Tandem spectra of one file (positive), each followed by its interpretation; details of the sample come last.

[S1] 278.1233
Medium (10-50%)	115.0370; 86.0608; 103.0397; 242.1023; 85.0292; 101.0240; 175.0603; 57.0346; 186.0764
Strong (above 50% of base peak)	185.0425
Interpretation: Mass differences fit 2 H2O to 242.1023. Small ions: 103.0397 C4H7O3+, 101.0240 C4H5O3+, 86.0608 C4H8NO+, 85.0292 C4H5O2+, 57.0346 C3H5O+. Eluted at 94 s.

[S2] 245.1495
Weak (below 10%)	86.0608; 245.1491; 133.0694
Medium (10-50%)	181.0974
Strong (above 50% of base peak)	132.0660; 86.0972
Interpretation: Tentatively CC(C)CC(N)C(=O)N1CC(O)CC1C(=O)O or a related isomer (C11H20N2O4, [M+H]+). Likely class: Carboxylic acids and derivatives. (p = 0.68). Eluted at 94 s.
Assigned peaks: 86.0608 C4H8NO+; 86.0972 C5H12N+; 132.0660 C5H10NO3+; 181.0974 C9H13N2O2+; 245.1491 precursor
Possible structures for C11H20N2O4 [M+H]+ (probability): 68% CC(C)CC(N)C(=O)N1CC(O)CC1C(=O)O; 13% isoleucyl-hydroxyproline, CCC(C)C(N)C(=O)N1CC(O)CC1C(=O)O; 19% something else

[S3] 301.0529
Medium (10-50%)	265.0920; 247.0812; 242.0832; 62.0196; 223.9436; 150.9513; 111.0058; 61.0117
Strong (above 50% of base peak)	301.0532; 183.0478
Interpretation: No annotation. Eluted at 95 s.

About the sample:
Species: Fusarium fujikuroi
Instrument: Q Exactive
Material: culture extract
Medium: high-nitrogen ICI medium (60 mM NH4NO3)
Treatment: conditioned medium of R. solanacearum ΔrmyA mutant (no ralsolamycin)
Data set: Fusarium
MassIVE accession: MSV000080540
